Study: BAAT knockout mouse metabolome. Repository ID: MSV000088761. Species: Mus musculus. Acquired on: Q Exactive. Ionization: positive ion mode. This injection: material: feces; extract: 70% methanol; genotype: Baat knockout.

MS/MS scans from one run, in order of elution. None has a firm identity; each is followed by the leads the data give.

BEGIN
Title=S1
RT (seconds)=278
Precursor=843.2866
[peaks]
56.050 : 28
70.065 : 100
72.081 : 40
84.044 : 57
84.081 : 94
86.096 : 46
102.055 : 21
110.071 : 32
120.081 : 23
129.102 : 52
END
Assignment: By mass alone: 129.102 C6H13N2O+, 120.081 C8H10N+, 110.071 C5H8N3+, 102.055 C4H8NO2+, 86.096 C5H12N+, 84.081 C5H10N+, 84.044 C4H6NO+, 72.081 C4H10N+, 70.065 C4H8N+, 56.050 C3H6N+. Formula: undetermined. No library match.

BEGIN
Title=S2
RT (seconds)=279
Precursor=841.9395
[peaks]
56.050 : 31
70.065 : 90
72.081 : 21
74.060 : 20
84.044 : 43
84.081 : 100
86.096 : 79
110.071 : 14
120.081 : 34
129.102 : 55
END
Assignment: By mass alone: 129.102 C6H13N2O+, 120.081 C8H10N+, 110.071 C5H8N3+, 86.096 C5H12N+, 84.081 C5H10N+, 84.044 C4H6NO+, 74.060 C3H8NO+, 72.081 C4H10N+, 70.065 C4H8N+, 56.050 C3H6N+. Formula: undetermined. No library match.

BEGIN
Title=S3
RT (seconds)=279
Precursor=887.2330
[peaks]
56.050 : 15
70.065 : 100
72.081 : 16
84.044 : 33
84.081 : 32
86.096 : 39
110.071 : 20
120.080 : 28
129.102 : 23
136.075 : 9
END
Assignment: By mass alone: 136.075 C8H10NO+, 129.102 C6H13N2O+, 120.080 C8H10N+, 110.071 C5H8N3+, 86.096 C5H12N+, 84.081 C5H10N+, 84.044 C4H6NO+, 72.081 C4H10N+, 70.065 C4H8N+, 56.050 C3H6N+. Formula: undetermined. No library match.
